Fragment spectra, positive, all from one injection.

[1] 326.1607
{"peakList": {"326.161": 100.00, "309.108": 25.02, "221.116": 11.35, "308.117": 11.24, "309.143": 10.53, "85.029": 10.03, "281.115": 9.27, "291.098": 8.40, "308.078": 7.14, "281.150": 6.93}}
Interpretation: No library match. No formula scored well. Small ions: 85.029 C4H5O2+. tR 1.1 min.

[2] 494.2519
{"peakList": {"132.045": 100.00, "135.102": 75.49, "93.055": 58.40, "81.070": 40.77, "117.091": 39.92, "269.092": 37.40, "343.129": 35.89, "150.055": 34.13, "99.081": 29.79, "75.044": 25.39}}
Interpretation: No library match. No formula scored well. Small ions: 135.102 C6H15O3+, 117.091 C6H13O2+, 99.081 C6H11O+, 93.055 C3H9O3+, 81.070 C6H9+, 75.044 C3H7O2+. tR 6.5 min.

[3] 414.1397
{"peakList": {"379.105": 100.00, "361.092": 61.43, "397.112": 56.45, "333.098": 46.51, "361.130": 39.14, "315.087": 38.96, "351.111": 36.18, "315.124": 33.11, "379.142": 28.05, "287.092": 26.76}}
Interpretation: C18H24NO10+; most likely C18H20O10 as [M+NH4]+. No structure assigned. Confidence 0.89. tR 0.7 min.
Assigned peaks: 287.092 = C16H15O5+ (C2H9NO5 lost) | 315.087 = C17H15O6+ (CH9NO4 lost) | 333.098 = C17H17O7+ (CH7NO3 lost) | 361.092 = C18H17O8+ (2 H2O + NH3 lost) | 397.112 = C18H21O10+ (NH3 lost)

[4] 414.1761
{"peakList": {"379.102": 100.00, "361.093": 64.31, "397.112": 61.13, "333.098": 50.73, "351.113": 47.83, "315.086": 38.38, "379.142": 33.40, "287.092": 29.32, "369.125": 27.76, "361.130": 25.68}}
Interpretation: C19H28NO9+; most likely C19H24O9 as [M+NH4]+. No structure assigned. tR 0.8 min.

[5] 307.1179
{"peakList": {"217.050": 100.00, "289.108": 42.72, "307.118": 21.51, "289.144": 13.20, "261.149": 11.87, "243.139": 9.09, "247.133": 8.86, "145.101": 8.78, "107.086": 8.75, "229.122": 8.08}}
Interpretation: The ion is C16H19O6+. This scan alone may not settle the call. Confidence 0.97. tR 6.6 min.
Assigned peaks: 107.086 = C8H11+ | 145.101 = C11H13+ (C5H6O6 lost) | 217.050 = C12H9O4+ (C4H10O2 lost) | 229.122 = C15H17O2+ (CH2O4 lost) | 289.108 = C16H17O5+ (H2O lost) | 307.118 = C16H19O6+ (precursor)

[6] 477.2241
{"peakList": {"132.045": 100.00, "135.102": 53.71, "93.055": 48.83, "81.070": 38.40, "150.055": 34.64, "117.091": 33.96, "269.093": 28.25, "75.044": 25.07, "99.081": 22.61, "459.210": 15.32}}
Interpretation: C24H33N2O8+; most likely C24H32N2O8 as [M+H]+. No structure assigned. Likely class: Benzene and substituted derivatives. Confidence 0.73. tR 6.5 min.
Assigned peaks: 75.044 = C3H7O2+ | 81.070 = C6H9+ | 93.055 = C3H9O3+ | 99.081 = C6H11O+ | 117.091 = C6H13O2+ | 132.045 = C8H6NO+ | 135.102 = C6H15O3+ | 150.055 = C8H8NO2+ | 269.093 = C15H13N2O3+

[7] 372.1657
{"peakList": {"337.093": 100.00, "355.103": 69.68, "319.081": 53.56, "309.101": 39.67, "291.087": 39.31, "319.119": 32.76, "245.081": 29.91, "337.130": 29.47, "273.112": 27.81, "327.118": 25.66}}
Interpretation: C17H26NO8+; most likely C17H22O8 as [M+NH4]+. No structure assigned. tR 0.8 min.

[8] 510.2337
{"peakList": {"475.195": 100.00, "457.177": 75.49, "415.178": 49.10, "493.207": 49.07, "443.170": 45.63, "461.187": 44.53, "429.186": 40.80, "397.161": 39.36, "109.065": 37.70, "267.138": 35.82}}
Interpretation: Best ion formula, uncertain: C25H36NO10+. Confidence 0.85. tR 6.6 min.
Assigned peaks: 109.065 = C7H9O+ | 267.138 = C18H19O2+ | 443.170 = C24H27O8+ (CH9NO2 lost) | 493.207 = C25H33O10+ (NH3 lost)

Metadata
Source given for the study: Ocean Environmental Samples
Acquired on: Q Exactive
Method: Q Exactive LC-MS
Title: 220420 PlumesBlooms EnvMetabOrbi
